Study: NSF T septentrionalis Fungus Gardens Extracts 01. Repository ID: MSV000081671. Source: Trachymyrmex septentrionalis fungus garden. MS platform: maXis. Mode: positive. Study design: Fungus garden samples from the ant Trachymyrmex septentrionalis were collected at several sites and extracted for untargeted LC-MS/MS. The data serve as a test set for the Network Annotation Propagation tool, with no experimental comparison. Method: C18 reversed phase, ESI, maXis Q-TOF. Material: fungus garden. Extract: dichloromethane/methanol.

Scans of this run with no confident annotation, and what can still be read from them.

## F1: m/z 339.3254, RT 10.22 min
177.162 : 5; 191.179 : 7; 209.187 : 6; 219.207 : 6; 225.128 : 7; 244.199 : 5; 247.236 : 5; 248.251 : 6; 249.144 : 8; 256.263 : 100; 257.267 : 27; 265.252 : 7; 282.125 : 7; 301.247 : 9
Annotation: Tentative composition C22H43O2+. A better scan would help confirm this. Some main peaks are unassigned, so the spectrum may be mixed.

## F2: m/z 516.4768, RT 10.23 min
182.191 : 21 (C12H24N+); 251.050 : 13; 252.234 : 32; 253.240 : 6; 254.084 : 14; 265.252 : 7 (C18H33O+); 310.311 : 53 (C20H40NO+); 311.318 : 28; 312.326 : 8 (C20H42NO+); 313.142 : 4; 446.434 : 100 (C30H56NO+ (C4H6O lost)); 447.442 : 32; 514.505 : 5; 516.476 : 5 (C34H62NO2+ (precursor))
Annotation: Tentative composition C34H62NO2+. A better scan would help confirm this.

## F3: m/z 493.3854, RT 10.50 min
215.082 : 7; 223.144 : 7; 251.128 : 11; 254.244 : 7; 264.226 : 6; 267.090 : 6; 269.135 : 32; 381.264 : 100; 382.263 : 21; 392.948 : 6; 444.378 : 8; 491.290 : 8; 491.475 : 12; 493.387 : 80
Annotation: Tentative composition C28H54NaO5+. A better scan would help confirm this.

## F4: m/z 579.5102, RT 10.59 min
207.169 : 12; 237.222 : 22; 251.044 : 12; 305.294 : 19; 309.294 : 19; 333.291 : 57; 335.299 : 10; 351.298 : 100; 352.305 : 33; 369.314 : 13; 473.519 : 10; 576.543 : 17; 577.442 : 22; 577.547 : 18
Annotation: Tentative composition C35H67N2O4+. This ion alone may not settle the call.

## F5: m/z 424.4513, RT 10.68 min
214.217 : 5 (C13H28NO+); 256.222 : 2; 256.263 : 100 (C16H34NO+); 257.266 : 23; 258.273 : 2; 270.274 : 3; 270.303 : 3; 337.268 : 4; 352.357 : 2; 368.248 : 2; 422.378 : 19; 422.420 : 4
Annotation: Likely formula C28H57NO ([M+H]+, ion C28H58NO+).
Structure candidates for C28H57NO [M+H]+, most likely first: 0.21 N-dodecylhexadecanamide, CCCCCCCCCCCCCCCC(=O)NCCCCCCCCCCCC | 0.79 none of these

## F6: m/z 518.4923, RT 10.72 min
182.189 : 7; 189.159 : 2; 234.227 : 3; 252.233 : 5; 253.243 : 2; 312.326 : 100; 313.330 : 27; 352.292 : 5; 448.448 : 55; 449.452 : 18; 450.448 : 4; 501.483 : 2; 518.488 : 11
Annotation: Tentative composition C34H64NO2+. A better scan would help confirm this.

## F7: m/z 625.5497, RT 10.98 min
237.220 : 21 (C16H29O+); 323.268 : 29 (C19H35N2O2+); 333.290 : 59 (C21H37N2O+); 335.306 : 20 (C21H39N2O+); 349.284 : 21; 351.301 : 100 (C21H39N2O2+); 352.287 : 94; 368.393 : 17; 369.312 : 69 (C21H41N2O3+); 371.326 : 42 (C21H43N2O3+); 377.320 : 23; 387.320 : 18 (C21H43N2O4+); 623.530 : 28; 625.547 : 22 (C37H73N2O5+ (precursor))
Annotation: Likely formula C37H72N2O5 ([M+H]+, ion C37H73N2O5+).
Structure candidates for C37H72N2O5 [M+H]+, most likely first: 0.29 CCCCCCCCCCCCCCCC(=O)OC(CCCCCCCCCCCCC)CC(=O)NC(CCCN)C(=O)O | 0.08 CCCCCCCCCCCCCCCC(=O)OC(CCCCCCCC)CCCCCCC(=O)NC(CCCN)C(=O)O | 0.63 none of these

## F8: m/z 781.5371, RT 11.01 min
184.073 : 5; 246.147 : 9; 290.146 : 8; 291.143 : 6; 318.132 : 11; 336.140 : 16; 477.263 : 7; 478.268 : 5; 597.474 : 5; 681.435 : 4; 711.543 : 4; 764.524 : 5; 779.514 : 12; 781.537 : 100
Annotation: Formula: undetermined. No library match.

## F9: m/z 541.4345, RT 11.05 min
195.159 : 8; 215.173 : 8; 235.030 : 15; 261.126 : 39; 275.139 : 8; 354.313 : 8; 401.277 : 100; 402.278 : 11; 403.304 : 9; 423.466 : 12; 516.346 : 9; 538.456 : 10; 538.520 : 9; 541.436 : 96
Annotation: Tentative composition C30H63NaO4P+. A better scan would help confirm this.

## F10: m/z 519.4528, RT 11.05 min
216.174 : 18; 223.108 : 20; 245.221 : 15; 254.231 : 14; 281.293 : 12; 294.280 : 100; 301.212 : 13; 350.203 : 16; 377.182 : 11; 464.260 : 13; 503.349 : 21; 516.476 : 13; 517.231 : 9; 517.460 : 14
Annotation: Tentative composition C30H64O4P+. This ion alone may not settle the call. Some main peaks are unassigned, so the spectrum may be mixed.

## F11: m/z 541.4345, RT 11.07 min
191.184 : 6; 217.195 : 7 (C16H25+); 261.122 : 32 (C10H23NaO4P+); 262.126 : 13; 263.033 : 23; 263.129 : 10; 284.290 : 6; 294.280 : 12; 401.278 : 100 (C20H43NaO4P+); 402.277 : 17; 402.342 : 8; 403.277 : 11; 538.528 : 18; 541.438 : 88 (C30H63NaO4P+ (precursor))
Annotation: Tentative composition C30H63NaO4P+.

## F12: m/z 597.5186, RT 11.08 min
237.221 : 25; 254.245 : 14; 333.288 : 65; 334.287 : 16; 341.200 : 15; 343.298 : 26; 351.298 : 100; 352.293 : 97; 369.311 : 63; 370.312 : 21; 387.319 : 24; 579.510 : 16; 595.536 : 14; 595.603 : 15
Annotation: Tentative composition C35H69N2O5+. A better scan would help confirm this.

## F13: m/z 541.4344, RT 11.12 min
221.039 : 2; 261.124 : 25; 262.125 : 7; 279.134 : 3; 319.201 : 3; 401.279 : 81 (C20H43NaO4P+); 402.284 : 27; 402.330 : 2; 403.285 : 2; 415.303 : 2; 419.283 : 3; 462.504 : 2; 524.510 : 2; 541.436 : 100 (C30H63NaO4P+ (precursor))
Annotation: Tentative composition C30H63NaO4P+. A better scan would help confirm this.

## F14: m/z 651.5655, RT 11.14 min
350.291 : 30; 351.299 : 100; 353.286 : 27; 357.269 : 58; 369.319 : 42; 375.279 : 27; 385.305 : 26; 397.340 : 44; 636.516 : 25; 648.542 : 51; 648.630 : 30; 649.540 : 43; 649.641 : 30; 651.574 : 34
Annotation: The ion is C39H75N2O5+. A better scan would help confirm this.

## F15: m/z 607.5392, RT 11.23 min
237.218 : 14; 238.231 : 11; 284.302 : 8; 305.290 : 21; 309.296 : 9; 333.290 : 100 (C21H37N2O+); 351.300 : 81 (C21H39N2O2+); 352.302 : 50; 353.328 : 8; 355.059 : 8; 369.313 : 45; 370.311 : 14; 418.994 : 8; 605.591 : 9
Annotation: Tentative composition C37H71N2O4+.

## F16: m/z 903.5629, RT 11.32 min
223.202 : 12; 242.283 : 12 (C16H36N+); 565.237 : 14; 581.273 : 41 (C34H37N4O5+); 582.277 : 26 (C40H38O4+•); 623.287 : 50 (C36H39N4O6+); 624.255 : 28 (C35H36N4O7+•); 624.282 : 25 (C37H40N2O7+•); 625.261 : 100; 626.276 : 32 (C35H38N4O7+•); 860.571 : 13; 901.597 : 23; 901.728 : 29; 903.557 : 63 (C55H75N4O7+ (precursor))
Annotation: Tentative composition C55H75N4O7+. Likely class: Tetrapyrroles and derivatives.

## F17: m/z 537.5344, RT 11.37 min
281.296 : 13 (C18H37N2+); 282.279 : 100 (C18H36NO+); 283.282 : 18; 284.285 : 4; 294.274 : 4; 299.304 : 10
Annotation: [M+H]+ of C34H68N2O2; a weak lead is N-[2-(hexadecanoylamino)ethyl]hexadecanamide, CCCCCCCCCCCCCCCC(=O)NCCNC(=O)CCCCCCCCCCCCCCC or something close to it. Likely class: Fatty Acyls.
Structure candidates for C34H68N2O2 [M+H]+, most likely first: 0.68 N-[2-(hexadecanoylamino)ethyl]hexadecanamide, CCCCCCCCCCCCCCCC(=O)NCCNC(=O)CCCCCCCCCCCCCCC | 0.32 none of these

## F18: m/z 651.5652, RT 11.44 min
237.220 : 46; 333.287 : 54; 351.302 : 84 (C21H39N2O2+); 352.284 : 50 (C21H38NO3+); 353.293 : 17; 369.309 : 100 (C21H41N2O3+); 370.314 : 30; 387.316 : 16; 389.323 : 23; 397.344 : 25 (C23H45N2O3+); 648.643 : 18; 649.471 : 19; 649.522 : 22; 651.563 : 35 (C39H75N2O5+ (precursor))
Annotation: Likely formula C39H74N2O5 ([M+H]+, ion C39H75N2O5+). Likely class: Carboxylic acids and derivatives. A better scan would help confirm this.
Structure candidates for C39H74N2O5 [M+H]+, most likely first: 0.08 CCCCCCCCC=CCCCCCCCC(=O)OC(CCCCCCCCCCCCC)CC(=O)NC(CCCN)C(=O)O (in silico) | 0.07 CCCCCCCCC=CCCCCCCCC(=O)OC(CCCCCCCC)CCCCCCC(=O)NC(CCCN)C(=O)O | 0.85 none of these

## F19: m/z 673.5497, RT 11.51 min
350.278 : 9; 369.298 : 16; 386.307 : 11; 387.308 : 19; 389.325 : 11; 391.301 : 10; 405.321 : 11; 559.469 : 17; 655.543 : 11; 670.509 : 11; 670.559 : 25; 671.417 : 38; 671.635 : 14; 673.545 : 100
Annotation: Tentative composition C39H74N2NaO5+. This ion alone may not settle the call.

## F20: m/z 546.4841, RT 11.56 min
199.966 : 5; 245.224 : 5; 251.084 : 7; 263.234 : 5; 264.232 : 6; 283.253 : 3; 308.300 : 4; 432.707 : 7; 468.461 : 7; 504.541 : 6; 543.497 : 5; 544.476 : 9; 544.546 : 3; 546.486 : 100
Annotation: The ion is C33H65NNaO3+. This ion alone may not settle the call.

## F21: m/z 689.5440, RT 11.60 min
305.244 : 2; 407.281 : 1; 411.317 : 2; 575.463 : 23 (C34H64NaO5+); 576.467 : 8; 671.532 : 6 (C39H72N2NaO5+ (H2O lost)); 672.522 : 11; 673.522 : 5 (C39H72NNaO6+•); 686.447 : 3; 686.541 : 1; 687.143 : 2; 687.450 : 3; 687.796 : 2; 689.541 : 100 (C39H74N2NaO6+ (precursor))
Annotation: Tentative composition C39H74N2NaO6+. This ion alone may not settle the call.

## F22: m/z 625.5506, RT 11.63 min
237.223 : 27; 305.301 : 13; 309.295 : 10; 333.292 : 19; 351.301 : 100 (C21H39N2O2+); 352.288 : 72; 353.295 : 13; 369.311 : 67 (C21H41N2O3+); 370.312 : 17; 371.326 : 38 (C21H43N2O3+); 387.320 : 24 (C21H43N2O4+); 622.622 : 16; 623.544 : 8; 625.559 : 11
Annotation: Likely formula C37H72N2O5 ([M+H]+, ion C37H73N2O5+). A better scan would help confirm this.
Structure candidates for C37H72N2O5 [M+H]+, most likely first: 0.15 CCCCCCCCCCCCCCCC(=O)OC(CCCCCCCCCCCCC)CC(=O)NC(CCCN)C(=O)O | 0.09 CCCCCCCCCCCCCCCC(=O)OC(CCCCCCCC)CCCCCCC(=O)NC(CCCN)C(=O)O | 0.76 none of these

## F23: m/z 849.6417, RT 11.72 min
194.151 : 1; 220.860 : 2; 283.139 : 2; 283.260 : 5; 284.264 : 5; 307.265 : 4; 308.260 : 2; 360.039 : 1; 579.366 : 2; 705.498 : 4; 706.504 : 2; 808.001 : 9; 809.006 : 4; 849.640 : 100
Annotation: Tentative composition C48H90NaO10+. This ion alone may not settle the call.

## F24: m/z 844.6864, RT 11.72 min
263.235 : 4; 281.245 : 6; 283.262 : 100 (C18H35O2+); 284.268 : 15; 285.272 : 4; 307.263 : 60 (C20H35O2+); 308.269 : 12; 309.274 : 5; 321.241 : 4 (C20H33O3+); 776.501 : 4; 840.596 : 6; 841.617 : 3; 841.697 : 7; 842.913 : 4
Annotation: Tentative composition C48H94NO10+. A better scan would help confirm this.

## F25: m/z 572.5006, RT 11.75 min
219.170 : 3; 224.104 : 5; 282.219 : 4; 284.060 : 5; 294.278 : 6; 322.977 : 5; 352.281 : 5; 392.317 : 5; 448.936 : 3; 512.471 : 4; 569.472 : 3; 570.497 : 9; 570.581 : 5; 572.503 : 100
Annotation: The ion is C35H67NNaO3+. This ion alone may not settle the call.

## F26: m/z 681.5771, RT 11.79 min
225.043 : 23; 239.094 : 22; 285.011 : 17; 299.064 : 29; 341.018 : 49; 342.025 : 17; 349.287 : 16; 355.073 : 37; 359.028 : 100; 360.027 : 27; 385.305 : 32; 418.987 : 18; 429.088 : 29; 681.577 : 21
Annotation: Tentative composition C40H77N2O6+. A better scan would help confirm this.

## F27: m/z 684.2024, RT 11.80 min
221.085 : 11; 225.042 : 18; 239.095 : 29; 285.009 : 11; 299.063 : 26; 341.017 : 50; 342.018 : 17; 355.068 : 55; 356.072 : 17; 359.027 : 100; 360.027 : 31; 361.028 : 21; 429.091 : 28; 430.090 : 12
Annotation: Likely siloxane background ion.

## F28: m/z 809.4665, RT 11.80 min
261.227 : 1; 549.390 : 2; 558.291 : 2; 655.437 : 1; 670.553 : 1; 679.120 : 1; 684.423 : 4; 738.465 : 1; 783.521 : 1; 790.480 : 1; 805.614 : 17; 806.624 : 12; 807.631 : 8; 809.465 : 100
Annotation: Tentative composition C41H70NaO14+. A better scan would help confirm this.

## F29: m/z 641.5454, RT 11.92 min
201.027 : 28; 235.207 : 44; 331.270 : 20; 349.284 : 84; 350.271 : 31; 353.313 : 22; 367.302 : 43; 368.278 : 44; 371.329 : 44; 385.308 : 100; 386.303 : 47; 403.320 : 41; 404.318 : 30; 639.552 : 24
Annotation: Formula: undetermined. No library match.
